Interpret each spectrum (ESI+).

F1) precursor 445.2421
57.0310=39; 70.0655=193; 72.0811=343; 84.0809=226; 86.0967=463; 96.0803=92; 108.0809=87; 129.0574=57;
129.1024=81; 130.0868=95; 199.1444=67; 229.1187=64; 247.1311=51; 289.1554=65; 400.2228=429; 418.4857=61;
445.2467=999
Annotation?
Small ions: 130.0868 C6H12NO2+, 129.1024 C6H13N2O+, 108.0809 C7H10N+, 96.0803 C6H10N+, 86.0967 C5H12N+, 84.0809 C5H10N+, 72.0811 C4H10N+, 70.0655 C4H8N+. Commonly read as 86.0967 (leucine or isoleucine immonium), 84.0809 (lysine or pipecolate immonium), 70.0655 (proline immonium), though other structures fit. RT 135 s.

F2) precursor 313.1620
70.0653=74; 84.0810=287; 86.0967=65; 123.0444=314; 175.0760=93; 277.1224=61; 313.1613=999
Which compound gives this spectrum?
Small ions: 86.0967 C5H12N+, 84.0810 C5H10N+, 70.0653 C4H8N+. Commonly read as 86.0967 (leucine or isoleucine immonium), 84.0810 (lysine or pipecolate immonium), 70.0653 (proline immonium), though other structures fit. RT 124 s.

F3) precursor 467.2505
61.0558=33; 70.0659=31 C4H8N+; 72.0812=47 C4H10N+; 84.0809=130 C5H10N+; 86.0966=58 C5H12N+; 114.0395=34; 114.9524=32; 116.0709=43 C5H10NO2+;
129.1024=41 C6H13N2O+; 130.0866=33 C6H12NO2+; 148.0646=36; 155.1179=70 C8H15N2O+; 201.1238=50 C9H17N2O3+; 219.8829=33; 233.8732=35; 284.9102=32;
318.2175=57 C18H28N3O2+; 362.2071=183 C19H28N3O4+; 434.4306=35; 438.5303=36; 449.1763=35; 467.2503=999 precursor
What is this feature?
Best ion formula, uncertain: C22H35N4O7+. A better scan would help confirm this. Confidence 0.71. RT 133 s.

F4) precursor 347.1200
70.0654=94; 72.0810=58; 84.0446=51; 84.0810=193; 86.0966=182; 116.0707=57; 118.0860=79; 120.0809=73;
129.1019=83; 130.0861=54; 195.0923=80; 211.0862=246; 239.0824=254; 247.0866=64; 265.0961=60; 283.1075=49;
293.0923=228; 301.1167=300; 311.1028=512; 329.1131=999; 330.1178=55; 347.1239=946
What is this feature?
Small ions: 130.0861 C6H12NO2+, 120.0809 C8H10N+, 118.0860 C5H12NO2+, 116.0707 C5H10NO2+, 86.0966 C5H12N+, 84.0810 C5H10N+, 84.0446 C4H6NO+, 72.0810 C4H10N+, 70.0654 C4H8N+. Commonly read as 86.0966 (leucine or isoleucine immonium), 84.0810 (lysine or pipecolate immonium), though other structures fit. RT 133 s.

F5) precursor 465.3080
70.0658=65 C4H8N+; 74.0032=55; 100.0757=999 C5H10NO+; 130.0867=438 C6H12NO2+; 161.8798=60; 171.1489=319 C9H19N2O+; 201.1602=72 C10H21N2O2+; 451.2940=56;
465.3090=919 precursor
What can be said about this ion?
C24H41N4O5+; most likely C24H40N4O5 as [M+H]+. No structure assigned. A better scan would help confirm this. Confidence 0.71. RT 126 s.

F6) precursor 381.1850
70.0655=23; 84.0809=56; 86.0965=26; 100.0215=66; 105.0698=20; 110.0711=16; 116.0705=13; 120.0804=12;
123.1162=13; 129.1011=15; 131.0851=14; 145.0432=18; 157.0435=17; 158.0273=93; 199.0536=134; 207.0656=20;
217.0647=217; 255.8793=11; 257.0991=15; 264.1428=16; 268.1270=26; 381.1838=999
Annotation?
Ranked ion formulas (unconfirmed): C19H29N2O4S+ 0.19. Small ions: 131.0851 C10H11+, 120.0804 C8H10N+, 116.0705 C5H10NO2+, 110.0711 C5H8N3+, 105.0698 C8H9+, 86.0965 C5H12N+, 84.0809 C5H10N+, 70.0655 C4H8N+. Commonly read as 84.0809 (lysine or pipecolate immonium), though other structures fit. RT 138 s.

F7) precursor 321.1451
70.0656=79 C4H8N+; 84.0812=232 C5H10N+; 86.0966=88 C5H12N+; 129.1008=52; 130.0870=55 C6H12NO2+; 204.8450=53; 235.1082=278 C12H15N2O3+; 262.1318=92 C14H18N2O3+•;
312.1608=47; 321.1454=999 precursor
What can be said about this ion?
Best ion formula, uncertain: C16H21N2O5+. A better scan would help confirm this. Confidence 0.68. RT 138 s.

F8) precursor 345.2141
54.0817=43; 70.0654=107 C4H8N+; 72.0811=307 C4H10N+; 84.0810=999 C5H10N+; 86.0966=367 C5H12N+; 90.8814=54; 93.0540=58 C3H9O3+; 98.0965=486 C6H12N+;
128.0704=56 C6H10NO2+; 129.1035=63; 130.0866=400 C6H12NO2+; 141.1027=65 C7H13N2O+; 142.0862=413 C7H12NO2+; 157.8719=53; 159.1130=442 C7H15N2O2+; 169.0972=77 C8H13N2O2+;
186.1236=376 C8H16N3O2+; 200.1402=75 C9H18N3O2+; 285.1139=64; 298.0320=49; 324.0728=61
Annotation?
C15H29N4O5+; most likely C15H28N4O5 as [M+H]+. No structure assigned. A better scan would help confirm this. Confidence 0.88. RT 127 s.

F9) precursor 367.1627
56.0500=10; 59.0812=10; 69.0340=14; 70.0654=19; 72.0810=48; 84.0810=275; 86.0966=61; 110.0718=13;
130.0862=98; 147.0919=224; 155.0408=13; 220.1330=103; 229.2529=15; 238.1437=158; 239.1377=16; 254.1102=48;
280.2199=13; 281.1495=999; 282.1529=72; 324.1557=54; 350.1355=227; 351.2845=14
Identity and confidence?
Ranked ion formulas (unconfirmed): C19H24N2NaO4+ 0.42; C16H23N4O6+ 0.14. Mass differences fit NH3 to 350.1355. Small ions: 147.0919 C9H11N2+, 130.0862 C6H12NO2+, 86.0966 C5H12N+, 84.0810 C5H10N+. Commonly read as 84.0810 (lysine or pipecolate immonium), though other structures fit. RT 134 s.

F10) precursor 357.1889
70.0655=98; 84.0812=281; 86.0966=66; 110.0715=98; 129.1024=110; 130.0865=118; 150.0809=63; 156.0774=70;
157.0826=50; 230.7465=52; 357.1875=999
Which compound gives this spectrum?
Small ions: 130.0865 C6H12NO2+, 129.1024 C6H13N2O+, 110.0715 C5H8N3+, 86.0966 C5H12N+, 84.0812 C5H10N+, 70.0655 C4H8N+. Commonly read as 110.0715 (histidine immonium), 86.0966 (leucine or isoleucine immonium), 84.0812 (lysine or pipecolate immonium), though other structures fit. RT 125 s.

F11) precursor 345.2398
70.0655=113 C4H8N+; 72.0810=85 C4H10N+; 84.0810=999 C5H10N+; 86.0967=78 C5H12N+; 106.8795=69; 130.0864=694 C6H12NO2+; 156.8160=53; 214.0476=71;
216.1592=110 C11H22NO3+; 282.2058=90 C16H28NO3+; 345.2386=752 precursor
What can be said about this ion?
C17H33N2O5+; most likely C17H32N2O5 as [M+H]+. No structure assigned. Confidence 0.82. RT 123 s.
Chance of each structure for C17H32N2O5 [M+H]+: 0.15 NCCCCC(NC(=O)CCCCCCCCCC(=O)O)C(=O)O (in silico); 0.85 other

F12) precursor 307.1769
60.0560=41; 70.0655=165 C4H8N+; 72.0560=235; 72.0810=46 C4H10N+; 84.0809=222 C5H10N+; 86.0966=57 C5H12N+; 105.0703=37 C8H9+; 112.0864=37 C5H10N3+;
115.0868=46 C5H11N2O+; 116.0709=44 C5H10NO2+; 130.0869=44 C6H12NO2+; 143.0859=79 C11H11+; 158.0934=66 C6H12N3O2+; 160.1121=83 C11H14N+; 164.0714=34 C9H10NO2+; 175.0084=34;
175.1189=38 C6H15N4O2+; 228.1590=43; 246.1702=65; 247.1433=55 C14H19N2O2+; 290.1436=83; 307.1758=999 precursor
Which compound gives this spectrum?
C15H23N4O3+; most likely C15H22N4O3 as [M+H]+. No structure assigned. Confidence 0.74. RT 134 s.

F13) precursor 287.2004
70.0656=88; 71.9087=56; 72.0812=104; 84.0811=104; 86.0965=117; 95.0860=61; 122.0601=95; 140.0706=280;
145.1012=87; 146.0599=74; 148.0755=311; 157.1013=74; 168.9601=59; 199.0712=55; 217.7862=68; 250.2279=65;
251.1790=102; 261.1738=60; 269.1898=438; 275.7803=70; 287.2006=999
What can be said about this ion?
Mass differences fit H2O to 269.1898, 2 H2O to 251.1790. Small ions: 157.1013 C12H13+, 145.1012 C11H13+, 95.0860 C7H11+, 86.0965 C5H12N+, 84.0811 C5H10N+, 72.0812 C4H10N+, 70.0656 C4H8N+. Commonly read as 86.0965 (leucine or isoleucine immonium), 84.0811 (lysine or pipecolate immonium), 70.0656 (proline immonium), though other structures fit. RT 137 s.

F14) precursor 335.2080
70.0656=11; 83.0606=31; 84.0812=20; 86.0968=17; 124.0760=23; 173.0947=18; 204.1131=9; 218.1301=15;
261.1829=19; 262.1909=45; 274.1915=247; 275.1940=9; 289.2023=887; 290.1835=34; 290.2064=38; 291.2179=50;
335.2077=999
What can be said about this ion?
Ranked ion formulas (unconfirmed): C17H27N4O3+ 0.89. Top candidate: [M+H]+ of C17H26N4O3. Assuming C17H27N4O3+: peaks explained: 291.2179 C16H27N4O+, 289.2023 C16H25N4O+, 274.1915 C16H24N3O+, 262.1909 C15H24N3O+. Mass differences fit CH2O2 to 289.2023. RT 138 s.

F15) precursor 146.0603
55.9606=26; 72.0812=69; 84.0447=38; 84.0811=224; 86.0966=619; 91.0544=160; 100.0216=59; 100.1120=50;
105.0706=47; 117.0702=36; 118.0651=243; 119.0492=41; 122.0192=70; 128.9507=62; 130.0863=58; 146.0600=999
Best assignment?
Best ion formula, uncertain: C9H8NO+. RT 127 s.

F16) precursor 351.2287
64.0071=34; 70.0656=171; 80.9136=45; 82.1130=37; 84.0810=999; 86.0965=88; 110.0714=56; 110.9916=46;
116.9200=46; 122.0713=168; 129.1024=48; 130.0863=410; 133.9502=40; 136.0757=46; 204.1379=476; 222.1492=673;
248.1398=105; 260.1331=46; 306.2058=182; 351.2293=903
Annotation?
Ranked ion formulas (unconfirmed): C19H31N2O4+ 0.40. Small ions: 130.0863 C6H12NO2+, 122.0713 C6H8N3+, 110.0714 C5H8N3+, 86.0965 C5H12N+, 84.0810 C5H10N+, 70.0656 C4H8N+. Commonly read as 84.0810 (lysine or pipecolate immonium), 70.0656 (proline immonium), though other structures fit. RT 135 s.

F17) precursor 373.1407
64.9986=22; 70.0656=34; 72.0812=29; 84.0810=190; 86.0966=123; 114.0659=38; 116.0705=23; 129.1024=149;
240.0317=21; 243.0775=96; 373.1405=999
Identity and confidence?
Small ions: 129.1024 C6H13N2O+, 116.0705 C5H10NO2+, 114.0659 C4H8N3O+, 86.0966 C5H12N+, 84.0810 C5H10N+, 72.0812 C4H10N+, 70.0656 C4H8N+. Commonly read as 86.0966 (leucine or isoleucine immonium), 84.0810 (lysine or pipecolate immonium), 70.0656 (proline immonium), though other structures fit. RT 132 s.

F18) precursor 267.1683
56.9650=55; 70.0655=74 C4H8N+; 84.0810=84 C5H10N+; 90.0552=82 C3H8NO2+; 132.0772=170; 154.0841=321 C6H13NNaO2+; 190.1466=65 C12H18N2+•; 267.1674=999 precursor
Which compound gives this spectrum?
Best ion formula, uncertain: C12H24N2NaO3+. Another ion of the same compound would help confirm this. Confidence 0.51. RT 128 s.

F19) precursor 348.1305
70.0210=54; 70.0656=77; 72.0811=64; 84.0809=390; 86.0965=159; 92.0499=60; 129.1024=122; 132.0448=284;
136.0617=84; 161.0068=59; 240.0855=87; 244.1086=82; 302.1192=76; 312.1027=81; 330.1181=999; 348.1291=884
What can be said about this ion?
Small ions: 136.0617 C5H6N5+, 129.1024 C6H13N2O+, 92.0499 C6H6N+, 86.0965 C5H12N+, 84.0809 C5H10N+, 72.0811 C4H10N+, 70.0656 C4H8N+. Commonly read as 86.0965 (leucine or isoleucine immonium), 84.0809 (lysine or pipecolate immonium), though other structures fit. RT 131 s.

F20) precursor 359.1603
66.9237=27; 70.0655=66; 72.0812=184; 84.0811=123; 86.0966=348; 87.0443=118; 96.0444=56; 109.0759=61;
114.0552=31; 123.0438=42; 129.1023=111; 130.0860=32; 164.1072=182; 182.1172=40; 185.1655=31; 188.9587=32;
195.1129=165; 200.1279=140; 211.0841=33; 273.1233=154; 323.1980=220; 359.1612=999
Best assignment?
Small ions: 164.1072 C10H14NO+, 129.1023 C6H13N2O+, 114.0552 C5H8NO2+, 109.0759 C6H9N2+, 96.0444 C5H6NO+, 87.0443 C4H7O2+, 86.0966 C5H12N+, 84.0811 C5H10N+, 72.0812 C4H10N+, 70.0655 C4H8N+. Commonly read as 86.0966 (leucine or isoleucine immonium), 84.0811 (lysine or pipecolate immonium), 70.0655 (proline immonium), though other structures fit. RT 138 s.

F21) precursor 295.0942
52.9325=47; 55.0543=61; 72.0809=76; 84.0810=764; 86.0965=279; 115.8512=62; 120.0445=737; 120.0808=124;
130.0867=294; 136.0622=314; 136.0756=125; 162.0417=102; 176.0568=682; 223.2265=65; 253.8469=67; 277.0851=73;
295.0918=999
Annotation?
Ranked ion formulas (unconfirmed): C14H11N6O2+ 0.13. Small ions: 136.0756 C8H10NO+, 136.0622 C5H6N5+, 130.0867 C6H12NO2+, 120.0808 C8H10N+, 86.0965 C5H12N+, 84.0810 C5H10N+, 72.0809 C4H10N+, 55.0543 C4H7+. Commonly read as 136.0756 (tyrosine immonium), 136.0622 (protonated adenine), 120.0808 (phenylalanine immonium), though other structures fit. RT 128 s.

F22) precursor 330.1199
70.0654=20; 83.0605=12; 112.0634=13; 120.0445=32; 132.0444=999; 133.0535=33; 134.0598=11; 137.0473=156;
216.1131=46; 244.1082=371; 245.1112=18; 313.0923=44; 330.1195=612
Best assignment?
No confident match or formula. RT 131 s.

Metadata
Sample origin: Mus musculus
MS platform: Q Exactive
Preparation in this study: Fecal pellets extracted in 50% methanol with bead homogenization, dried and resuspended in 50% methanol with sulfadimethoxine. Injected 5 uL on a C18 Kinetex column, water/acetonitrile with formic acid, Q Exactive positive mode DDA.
Run details: latitude and longitude as deposited: 40.10 N, 107.25 W; material: feces; social defeat: SHC; method: C18 reverse phase, positive mode, Q Exactive; treatment: vehicle (borate-buffered saline); strain: C57BL/6N; time: day 62; setting: chronic disruption of rhythms
Data set: ONR Primary - Stool
